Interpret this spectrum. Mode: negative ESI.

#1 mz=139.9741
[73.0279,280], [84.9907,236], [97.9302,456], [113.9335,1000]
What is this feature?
Reads as inorganic or metal-containing ion. Confidence 0.65. The spectrum may be mixed. Eluted at 6 s. Energy setting: 35.

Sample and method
Organism or sample type: Mus musculus
Instrument: Thermo Q Exactive Orbitrap
Genotype: wild type
Method: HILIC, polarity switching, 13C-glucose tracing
Material: placenta
Run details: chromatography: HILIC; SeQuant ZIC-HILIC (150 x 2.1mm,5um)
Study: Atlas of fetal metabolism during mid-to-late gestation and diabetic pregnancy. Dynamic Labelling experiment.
